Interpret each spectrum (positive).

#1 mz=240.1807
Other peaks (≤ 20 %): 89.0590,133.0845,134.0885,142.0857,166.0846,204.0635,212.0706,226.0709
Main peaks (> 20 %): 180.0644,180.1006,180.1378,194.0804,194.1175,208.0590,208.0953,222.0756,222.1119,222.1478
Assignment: Ion formula C10H26NO5+; adduct and structure open. This scan alone may not settle the call. Retention 1.7 min.

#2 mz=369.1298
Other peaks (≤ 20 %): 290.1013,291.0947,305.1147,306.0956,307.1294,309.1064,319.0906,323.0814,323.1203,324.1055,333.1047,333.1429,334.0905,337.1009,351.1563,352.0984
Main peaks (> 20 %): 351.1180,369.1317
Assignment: Losses from the precursor: H2O to 351.1180. Candidate ion formulas, none certain: C16H21N2O8+ (score 0.69, explains 45%). The first would be C16H20N2O8 as [M+H]+. Under C16H21N2O8+: peaks explained: 351.1180 C16H19N2O7+, 337.1009 C15H17N2O7+, 334.0905 C16H16NO7+, 324.1055 C15H18NO7+, 319.0906 C15H15N2O6+, 309.1064 C14H17N2O6+, 306.0956 C15H16NO6+, 290.1013 C15H16NO5+. Retention 1.7 min.

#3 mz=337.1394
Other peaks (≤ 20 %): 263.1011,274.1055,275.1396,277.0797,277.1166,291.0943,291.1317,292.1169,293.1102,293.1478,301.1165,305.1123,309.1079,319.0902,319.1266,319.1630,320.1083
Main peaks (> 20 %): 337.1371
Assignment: Best ion formula, uncertain: C16H21N2O6+. Retention 1.7 min.
Annotated peaks: 263.1011: C13H15N2O4+; 274.1055: C15H16NO4+; 277.1166: C14H17N2O4+; 292.1169: C15H18NO5+; 293.1478: C15H21N2O4+; 301.1165: C16H17N2O4+; 305.1123: C15H17N2O5+; 319.1266: C16H19N2O5+; 337.1371: C16H21N2O6+ precursor

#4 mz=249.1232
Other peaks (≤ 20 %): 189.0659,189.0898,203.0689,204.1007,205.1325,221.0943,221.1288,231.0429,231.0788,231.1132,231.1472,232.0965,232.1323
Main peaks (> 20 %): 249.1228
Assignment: Ion formula C13H17N2O3+; adduct and structure open. This scan alone may not settle the call. Retention 1.8 min.

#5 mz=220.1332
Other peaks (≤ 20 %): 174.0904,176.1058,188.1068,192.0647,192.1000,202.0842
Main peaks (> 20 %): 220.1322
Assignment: Best ion formula, uncertain: C13H18NO2+. Retention 1.8 min.

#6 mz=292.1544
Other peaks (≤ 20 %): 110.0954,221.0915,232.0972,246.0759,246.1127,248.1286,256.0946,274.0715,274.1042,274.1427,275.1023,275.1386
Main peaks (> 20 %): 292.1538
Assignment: Best ion formula, uncertain: C16H22NO4+. Retention 1.8 min.

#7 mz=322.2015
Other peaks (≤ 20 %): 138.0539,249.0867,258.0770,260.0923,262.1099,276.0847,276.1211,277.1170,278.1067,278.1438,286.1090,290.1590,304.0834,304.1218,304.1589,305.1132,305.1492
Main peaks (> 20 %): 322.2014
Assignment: Best ion formula, uncertain: C18H28NO4+. This scan alone may not settle the call. Retention 1.9 min.

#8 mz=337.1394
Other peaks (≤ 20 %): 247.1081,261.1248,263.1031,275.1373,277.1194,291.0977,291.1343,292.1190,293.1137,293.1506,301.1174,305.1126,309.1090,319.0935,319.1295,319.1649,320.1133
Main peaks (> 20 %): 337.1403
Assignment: Losses from the precursor: CH4O to 305.1126, 2 H2O to 301.1174. Retention 1.9 min.

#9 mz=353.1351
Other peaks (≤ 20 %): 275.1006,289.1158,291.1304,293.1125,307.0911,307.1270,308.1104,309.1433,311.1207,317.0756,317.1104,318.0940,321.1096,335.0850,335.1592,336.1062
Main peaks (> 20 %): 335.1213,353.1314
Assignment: Losses from the precursor: NH3 to 336.1062, CO2 to 309.1433, C2H6O to 307.0911, C2H4O2 to 293.1125. Retention 2.0 min.

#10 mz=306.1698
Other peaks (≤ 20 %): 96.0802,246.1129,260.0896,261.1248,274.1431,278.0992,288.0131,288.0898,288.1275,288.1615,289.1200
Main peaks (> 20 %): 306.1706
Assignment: Best ion formula, uncertain: C17H24NO4+. This scan alone may not settle the call. Retention 2.0 min.

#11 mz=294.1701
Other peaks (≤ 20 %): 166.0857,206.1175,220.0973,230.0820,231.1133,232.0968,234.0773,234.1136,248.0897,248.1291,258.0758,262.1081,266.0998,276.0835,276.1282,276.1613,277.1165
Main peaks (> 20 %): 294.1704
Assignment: Best ion formula, uncertain: C16H24NO4+. This scan alone may not settle the call. Retention 2.0 min.

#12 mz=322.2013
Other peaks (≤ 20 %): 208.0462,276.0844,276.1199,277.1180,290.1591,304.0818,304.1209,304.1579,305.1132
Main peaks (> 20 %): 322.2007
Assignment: Best ion formula, uncertain: C18H28NO4+. This scan alone may not settle the call. Retention 2.1 min.

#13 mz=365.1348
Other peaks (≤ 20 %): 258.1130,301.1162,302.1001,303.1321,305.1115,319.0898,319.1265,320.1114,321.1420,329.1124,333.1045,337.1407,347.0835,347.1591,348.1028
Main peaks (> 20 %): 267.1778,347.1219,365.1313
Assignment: Ion formula C17H21N2O7+; adduct and structure open. This scan alone may not settle the call. Retention 2.1 min.

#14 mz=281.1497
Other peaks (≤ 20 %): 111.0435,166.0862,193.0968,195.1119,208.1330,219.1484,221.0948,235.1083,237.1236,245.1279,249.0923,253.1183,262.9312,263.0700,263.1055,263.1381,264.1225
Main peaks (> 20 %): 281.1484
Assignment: Ion formula C14H21N2O4+; adduct and structure open. This scan alone may not settle the call. Retention 2.2 min.
Annotated peaks: 111.0435: C6H7O2+; 166.0862: C9H12NO2+; 193.0968: C10H13N2O2+; 195.1119: C10H15N2O2+; 208.1330: C12H18NO2+; 219.1484: C13H19N2O+; 245.1279: C14H17N2O2+; 263.1381: C14H19N2O3+; 264.1225: C14H18NO4+; 281.1484: C14H21N2O4+ precursor

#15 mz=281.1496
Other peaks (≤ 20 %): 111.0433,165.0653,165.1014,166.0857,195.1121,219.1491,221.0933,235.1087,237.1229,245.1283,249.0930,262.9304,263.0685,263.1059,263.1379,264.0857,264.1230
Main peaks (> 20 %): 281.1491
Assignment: Ion formula C14H21N2O4+; adduct and structure open. This scan alone may not settle the call. Retention 2.2 min.
Annotated peaks: 111.0433: C6H7O2+; 165.0653: C8H9N2O2+; 165.1014: C9H13N2O+; 166.0857: C9H12NO2+; 195.1121: C10H15N2O2+; 219.1491: C13H19N2O+; 237.1229: C12H17N2O3+; 245.1283: C14H17N2O2+; 263.1379: C14H19N2O3+; 264.1230: C14H18NO4+; 281.1491: C14H21N2O4+ precursor

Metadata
Source given for the study: environmental samples
Instrument: LTQ Orbitrap Elite
Run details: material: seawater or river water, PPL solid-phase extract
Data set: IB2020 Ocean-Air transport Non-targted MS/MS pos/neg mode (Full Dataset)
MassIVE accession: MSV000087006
